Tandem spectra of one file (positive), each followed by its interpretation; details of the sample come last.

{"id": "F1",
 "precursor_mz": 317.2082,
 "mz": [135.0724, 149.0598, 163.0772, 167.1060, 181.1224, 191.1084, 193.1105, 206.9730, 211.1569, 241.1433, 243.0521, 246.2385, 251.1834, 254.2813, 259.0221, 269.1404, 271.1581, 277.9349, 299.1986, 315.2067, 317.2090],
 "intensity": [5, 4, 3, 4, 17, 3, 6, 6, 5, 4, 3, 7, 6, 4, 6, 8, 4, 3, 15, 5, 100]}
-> Best ion formula, uncertain: C20H29O3+. A better scan would help confirm this. RT 6.8 min.

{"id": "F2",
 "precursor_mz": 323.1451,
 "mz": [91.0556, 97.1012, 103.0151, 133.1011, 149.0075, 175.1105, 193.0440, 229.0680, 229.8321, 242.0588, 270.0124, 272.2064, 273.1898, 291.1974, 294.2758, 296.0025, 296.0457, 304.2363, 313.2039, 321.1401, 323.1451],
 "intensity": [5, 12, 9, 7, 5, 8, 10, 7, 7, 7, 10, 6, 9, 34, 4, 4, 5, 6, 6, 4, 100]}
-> Low-mass fragments fit 133.1011 C10H13+, 97.1012 C7H13+. No confident formula. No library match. RT 6.5 min.

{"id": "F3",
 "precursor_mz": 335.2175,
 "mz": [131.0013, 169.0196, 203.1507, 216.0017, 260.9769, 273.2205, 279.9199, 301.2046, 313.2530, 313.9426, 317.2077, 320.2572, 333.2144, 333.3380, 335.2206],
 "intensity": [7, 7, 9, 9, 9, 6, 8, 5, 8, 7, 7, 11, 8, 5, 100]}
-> Best ion formula, uncertain: C18H32NaO4+. A better scan would help confirm this. RT 6.4 min.

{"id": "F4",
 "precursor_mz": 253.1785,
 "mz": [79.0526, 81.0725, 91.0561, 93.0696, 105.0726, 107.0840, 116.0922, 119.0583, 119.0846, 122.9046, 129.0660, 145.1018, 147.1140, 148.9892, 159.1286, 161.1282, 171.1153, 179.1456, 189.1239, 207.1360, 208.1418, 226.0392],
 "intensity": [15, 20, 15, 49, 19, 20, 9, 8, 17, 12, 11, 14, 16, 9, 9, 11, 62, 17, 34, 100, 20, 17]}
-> The ion is C15H25O3+. A better scan would help confirm this. RT 7.1 min.
Annotated peaks: 79.0526 C6H7+; 93.0696 C7H9+; 107.0840 C8H11+; 119.0846 C9H11+; 171.1153 C13H15+ (loss of C2H10O3); 207.1360 C13H19O2+ (loss of C2H6O)

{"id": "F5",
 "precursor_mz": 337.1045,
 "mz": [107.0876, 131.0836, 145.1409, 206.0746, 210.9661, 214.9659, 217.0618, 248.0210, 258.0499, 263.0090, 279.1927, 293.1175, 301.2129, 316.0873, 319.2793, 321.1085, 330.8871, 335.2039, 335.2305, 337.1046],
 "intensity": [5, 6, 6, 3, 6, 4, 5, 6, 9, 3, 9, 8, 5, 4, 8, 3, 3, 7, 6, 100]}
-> Best ion formula, uncertain: C18H18NaO5+. This ion alone may not settle the call. RT 6.4 min.

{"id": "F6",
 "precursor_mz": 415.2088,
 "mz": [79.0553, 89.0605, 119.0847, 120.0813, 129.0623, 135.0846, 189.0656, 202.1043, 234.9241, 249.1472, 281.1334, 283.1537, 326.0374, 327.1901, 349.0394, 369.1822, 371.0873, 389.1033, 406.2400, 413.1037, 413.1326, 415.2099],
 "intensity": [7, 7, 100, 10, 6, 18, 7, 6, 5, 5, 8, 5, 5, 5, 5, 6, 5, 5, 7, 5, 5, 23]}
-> Low-mass fragments fit 120.0813 C8H10N+, 89.0605 C4H9O2+, 79.0553 C6H7+. No confident formula. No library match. RT 6.1 min.

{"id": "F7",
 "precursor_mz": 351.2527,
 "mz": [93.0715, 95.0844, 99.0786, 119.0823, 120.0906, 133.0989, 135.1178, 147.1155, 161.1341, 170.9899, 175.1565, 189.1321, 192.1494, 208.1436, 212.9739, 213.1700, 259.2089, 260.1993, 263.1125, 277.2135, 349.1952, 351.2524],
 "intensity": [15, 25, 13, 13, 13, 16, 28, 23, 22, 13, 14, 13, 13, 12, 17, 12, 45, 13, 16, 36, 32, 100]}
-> Best ion formula, uncertain: C21H35O4+. RT 6.2 min.

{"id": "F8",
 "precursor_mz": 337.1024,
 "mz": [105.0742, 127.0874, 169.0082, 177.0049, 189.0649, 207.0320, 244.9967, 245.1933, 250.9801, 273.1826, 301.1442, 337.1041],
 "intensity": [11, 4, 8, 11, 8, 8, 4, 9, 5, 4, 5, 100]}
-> Best ion formula, uncertain: C18H18NaO5+. This ion alone may not settle the call. RT 6.4 min.

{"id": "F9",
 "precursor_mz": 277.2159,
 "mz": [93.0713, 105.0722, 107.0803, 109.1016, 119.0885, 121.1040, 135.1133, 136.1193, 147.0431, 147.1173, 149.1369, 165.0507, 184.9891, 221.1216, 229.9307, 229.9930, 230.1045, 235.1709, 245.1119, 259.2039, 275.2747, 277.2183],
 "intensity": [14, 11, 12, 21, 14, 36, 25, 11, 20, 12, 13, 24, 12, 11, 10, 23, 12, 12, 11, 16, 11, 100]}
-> Losses from the precursor: H2O to 259.2039. Low-mass fragments fit 109.1016 C8H13+. No confident formula. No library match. RT 6.8 min.

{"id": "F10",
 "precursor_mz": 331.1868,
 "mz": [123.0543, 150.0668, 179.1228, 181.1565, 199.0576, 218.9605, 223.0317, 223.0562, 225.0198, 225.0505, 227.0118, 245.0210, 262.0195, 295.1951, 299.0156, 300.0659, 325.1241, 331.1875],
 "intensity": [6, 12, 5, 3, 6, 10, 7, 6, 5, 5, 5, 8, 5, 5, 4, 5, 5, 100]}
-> The ion is C18H28NaO4+. This ion alone may not settle the call. RT 6.6 min.

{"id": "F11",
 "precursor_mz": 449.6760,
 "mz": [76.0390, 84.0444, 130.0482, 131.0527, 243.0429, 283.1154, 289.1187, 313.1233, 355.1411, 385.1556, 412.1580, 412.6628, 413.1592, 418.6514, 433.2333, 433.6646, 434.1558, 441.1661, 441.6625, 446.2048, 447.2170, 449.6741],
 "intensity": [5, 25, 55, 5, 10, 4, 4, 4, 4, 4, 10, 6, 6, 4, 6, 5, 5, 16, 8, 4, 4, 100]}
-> Low-mass fragments fit 84.0444 C4H6NO+, 76.0390 C2H6NO2+. No confident formula. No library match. RT 6.9 min.

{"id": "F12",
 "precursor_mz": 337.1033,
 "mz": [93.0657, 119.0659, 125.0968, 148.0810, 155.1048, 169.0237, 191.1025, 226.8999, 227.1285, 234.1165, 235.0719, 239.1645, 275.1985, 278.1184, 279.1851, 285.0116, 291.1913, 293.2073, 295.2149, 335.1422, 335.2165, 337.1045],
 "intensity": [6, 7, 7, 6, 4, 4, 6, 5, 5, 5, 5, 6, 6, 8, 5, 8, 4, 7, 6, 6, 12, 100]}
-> Best ion formula, uncertain: C18H18NaO5+. This ion alone may not settle the call. RT 6.4 min.

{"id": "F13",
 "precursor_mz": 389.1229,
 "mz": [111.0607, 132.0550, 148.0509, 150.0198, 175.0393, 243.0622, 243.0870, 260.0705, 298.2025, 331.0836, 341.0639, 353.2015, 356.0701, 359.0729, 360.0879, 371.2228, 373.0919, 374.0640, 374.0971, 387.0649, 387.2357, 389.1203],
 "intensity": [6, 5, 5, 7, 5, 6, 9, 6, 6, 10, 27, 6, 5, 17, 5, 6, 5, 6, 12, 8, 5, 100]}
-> Best ion formula, uncertain: C20H21O8+. Likely class: Flavonoids. RT 6.2 min.
Annotated peaks: 175.0393 C10H7O3+; 243.0622 C14H11O4+; 243.0870 C11H15O6+; 341.0639 C18H13O7+ (loss of C2H8O); 359.0729 C18H15O8+ (loss of C2H6); 373.0919 C19H17O8+ (loss of CH4); 389.1203 C20H21O8+ (precursor)
Structure candidates for C20H20O8 [M+H]+, most likely first: 5-Demethylnobiletin, COc1ccc(-c2cc(=O)c3c(O)c(OC)c(OC)c(OC)c3o2)cc1OC 7%; COc1cc(OC)cc(-c2oc3cc(OC)c(O)c(OC)c3c(=O)c2OC)c1 3%; something else 90%

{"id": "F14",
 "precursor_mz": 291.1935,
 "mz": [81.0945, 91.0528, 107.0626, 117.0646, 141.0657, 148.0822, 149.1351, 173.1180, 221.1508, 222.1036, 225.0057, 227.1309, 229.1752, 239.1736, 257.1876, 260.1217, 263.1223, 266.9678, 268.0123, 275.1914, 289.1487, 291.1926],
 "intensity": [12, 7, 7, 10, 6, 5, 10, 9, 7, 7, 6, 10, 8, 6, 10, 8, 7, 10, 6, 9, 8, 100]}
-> Best ion formula, uncertain: C18H27O3+. A better scan would help confirm this. RT 6.5 min.

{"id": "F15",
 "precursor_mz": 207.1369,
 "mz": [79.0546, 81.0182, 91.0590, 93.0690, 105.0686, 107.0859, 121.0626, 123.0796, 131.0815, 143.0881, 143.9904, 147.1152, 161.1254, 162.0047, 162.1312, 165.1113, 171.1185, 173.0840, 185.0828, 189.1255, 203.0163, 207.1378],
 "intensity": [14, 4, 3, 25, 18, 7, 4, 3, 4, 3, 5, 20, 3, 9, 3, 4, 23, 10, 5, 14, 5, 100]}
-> Best ion formula, uncertain: C13H19O2+. RT 7.1 min.
Annotated peaks: 79.0546 C6H7+; 93.0690 C7H9+; 105.0686 C8H9+; 107.0859 C8H11+; 123.0796 C8H11O+ (loss of C5H8O); 147.1152 C11H15+ (loss of C2H4O2); 189.1255 C13H17O+ (loss of H2O); 207.1378 C13H19O2+ (precursor)
Structure candidates for C13H18O2 [M+H]+, most likely first: CC1=CC2=CCC(C)(C)C2(O)CC(=O)C1 8%; 3-epi-aureonitol, C=CC=CC1OCC(C=CC=CC)C1O 4%; CC1=CCC2(O1)C(C)=CC(=O)CC2(C)C 4%; something else 84%

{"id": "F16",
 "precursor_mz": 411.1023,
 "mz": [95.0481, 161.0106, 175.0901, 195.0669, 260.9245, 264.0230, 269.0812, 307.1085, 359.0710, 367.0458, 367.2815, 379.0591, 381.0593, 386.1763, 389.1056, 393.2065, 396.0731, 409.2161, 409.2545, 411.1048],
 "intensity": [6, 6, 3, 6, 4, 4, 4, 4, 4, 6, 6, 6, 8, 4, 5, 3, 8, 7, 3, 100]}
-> Best ion formula, uncertain: C20H20NaO8+. A better scan would help confirm this. RT 6.0 min.

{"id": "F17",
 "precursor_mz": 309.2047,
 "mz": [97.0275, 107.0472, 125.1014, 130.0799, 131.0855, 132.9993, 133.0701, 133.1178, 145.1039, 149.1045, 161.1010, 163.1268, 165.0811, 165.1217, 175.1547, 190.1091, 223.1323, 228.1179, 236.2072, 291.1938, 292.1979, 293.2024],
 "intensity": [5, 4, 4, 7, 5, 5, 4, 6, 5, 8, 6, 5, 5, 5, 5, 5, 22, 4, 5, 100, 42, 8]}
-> C18H29O4+; most likely C18H28O4 as [M+H]+. No structure assigned. A better scan would help confirm this. RT 6.5 min.
Annotated peaks: 97.0275 C5H5O2+; 107.0472 C7H7O+; 131.0855 C10H11+; 223.1323 C13H19O3+ (loss of C5H10O); 291.1938 C18H27O3+ (loss of H2O)

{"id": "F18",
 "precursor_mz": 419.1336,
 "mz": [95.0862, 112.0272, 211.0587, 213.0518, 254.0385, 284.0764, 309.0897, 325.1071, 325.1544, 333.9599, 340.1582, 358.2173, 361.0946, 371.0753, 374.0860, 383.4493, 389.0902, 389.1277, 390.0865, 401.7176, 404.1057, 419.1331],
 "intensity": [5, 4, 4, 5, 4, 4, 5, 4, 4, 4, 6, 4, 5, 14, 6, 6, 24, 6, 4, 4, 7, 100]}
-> The ion is C21H23O9+. A better scan would help confirm this. RT 6.4 min.

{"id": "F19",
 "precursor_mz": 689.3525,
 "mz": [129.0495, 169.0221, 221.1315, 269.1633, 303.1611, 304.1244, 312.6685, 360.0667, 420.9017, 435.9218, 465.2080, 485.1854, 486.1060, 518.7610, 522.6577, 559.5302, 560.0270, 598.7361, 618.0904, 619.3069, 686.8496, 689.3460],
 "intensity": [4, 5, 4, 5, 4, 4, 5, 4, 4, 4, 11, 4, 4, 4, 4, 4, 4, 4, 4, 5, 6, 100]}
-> Low-mass fragments fit 169.0221 C6H5N2O4+. No confident formula. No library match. RT 6.7 min.

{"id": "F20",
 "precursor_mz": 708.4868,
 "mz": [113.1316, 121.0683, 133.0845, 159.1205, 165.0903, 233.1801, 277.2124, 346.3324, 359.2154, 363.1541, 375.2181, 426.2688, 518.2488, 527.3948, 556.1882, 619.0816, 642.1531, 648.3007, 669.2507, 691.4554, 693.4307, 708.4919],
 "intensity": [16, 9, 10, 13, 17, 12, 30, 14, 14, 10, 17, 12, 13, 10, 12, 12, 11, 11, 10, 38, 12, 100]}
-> Best ion formula, uncertain: C36H70NO12+. The call may need more than this one scan. RT 7.2 min.

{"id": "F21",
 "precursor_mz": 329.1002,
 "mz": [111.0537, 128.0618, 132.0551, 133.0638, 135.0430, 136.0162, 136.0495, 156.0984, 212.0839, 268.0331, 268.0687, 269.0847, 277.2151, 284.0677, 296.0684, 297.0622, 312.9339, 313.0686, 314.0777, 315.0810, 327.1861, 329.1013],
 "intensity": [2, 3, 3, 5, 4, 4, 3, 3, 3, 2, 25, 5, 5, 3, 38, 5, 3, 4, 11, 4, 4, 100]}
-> C18H17O6+; most likely C18H16O6 as [M+H]+. No structure assigned. RT 6.1 min.
Annotated peaks: 133.0638 C9H9O+; 135.0430 C8H7O2+; 313.0686 C17H13O6+ (loss of CH4); 329.1013 C18H17O6+ (precursor)
Structure candidates for C18H16O6 [M+H]+, most likely first: 3-hydroxy-5,6-dimethoxy-2-(2-methoxyphenyl)chromen-4-one, COc1ccccc1-c1oc2ccc(OC)c(OC)c2c(=O)c1O 7%; 2-(2,3-dimethoxyphenyl)-3-hydroxy-5-methoxychromen-4-one, COc1cccc(-c2oc3cccc(OC)c3c(=O)c2O)c1OC 6%; something else 87%

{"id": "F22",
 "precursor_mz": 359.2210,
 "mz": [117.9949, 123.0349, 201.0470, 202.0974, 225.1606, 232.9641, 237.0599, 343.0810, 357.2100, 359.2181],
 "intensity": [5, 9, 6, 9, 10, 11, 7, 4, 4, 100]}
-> Best ion formula, uncertain: C20H32NaO4+. A better scan would help confirm this. RT 7.2 min.

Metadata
Source: Citrus sinensis
MS platform: maXis 4G
Extract: ethanol (100%)
Material: leaf
Dataset: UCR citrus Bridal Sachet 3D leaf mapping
